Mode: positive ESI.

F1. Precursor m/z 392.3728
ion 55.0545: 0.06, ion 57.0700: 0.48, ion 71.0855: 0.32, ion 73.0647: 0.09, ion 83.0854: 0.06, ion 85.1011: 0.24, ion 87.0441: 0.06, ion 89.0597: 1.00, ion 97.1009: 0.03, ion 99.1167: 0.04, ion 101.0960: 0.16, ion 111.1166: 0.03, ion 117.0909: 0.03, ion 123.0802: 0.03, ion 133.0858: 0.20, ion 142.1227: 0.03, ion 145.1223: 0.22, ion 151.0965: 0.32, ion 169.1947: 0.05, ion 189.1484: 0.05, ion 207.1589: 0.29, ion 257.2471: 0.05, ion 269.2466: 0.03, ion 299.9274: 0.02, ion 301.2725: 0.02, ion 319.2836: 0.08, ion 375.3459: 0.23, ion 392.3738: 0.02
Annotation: [M+NH4]+ of C22H46O4; a weak lead is 1-[2-[2-(2-butoxyethoxy)ethoxy]ethoxy]dodecane, CCCCCCCCCCCCOCCOCCOCCOCCCC or something close to it. Class: Organooxygen compounds. tR 984 s.
Chance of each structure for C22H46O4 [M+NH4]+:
- 1-[2-[2-(2-butoxyethoxy)ethoxy]ethoxy]dodecane, CCCCCCCCCCCCOCCOCCOCCOCCCC: 0.38
- other: 0.62

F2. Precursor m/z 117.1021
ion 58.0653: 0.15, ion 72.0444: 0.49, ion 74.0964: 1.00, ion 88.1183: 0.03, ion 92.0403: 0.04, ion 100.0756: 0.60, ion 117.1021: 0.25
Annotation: [M+H]+ of C5H12N2O, probably 1,1-diethylurea, CCN(CC)C(N)=O. tR 985 s.
Chance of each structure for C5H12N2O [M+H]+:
- 1,1-diethylurea, CCN(CC)C(N)=O: 0.75
- other: 0.25

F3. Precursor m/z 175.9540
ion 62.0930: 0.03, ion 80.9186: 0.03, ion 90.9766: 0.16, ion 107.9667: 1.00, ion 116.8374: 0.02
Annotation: Likely inorganic or metal-containing ion. tR 985 s.

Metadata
Sample origin: Komagataella phaffii
Mass spectrometer: Q Exactive HF
Preparation in this study: Acquity HSS T3 reverse phase column (2.1 x 150 mm, 1.8 um); A: water 0.1% formic acid, B: 95% acetonitrile; Q Exactive HF, DDA, positive mode.
Method: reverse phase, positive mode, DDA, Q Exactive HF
Study: Komagataella phaffii metabolites RP ACN
Tags: yeast, RP, metabolites
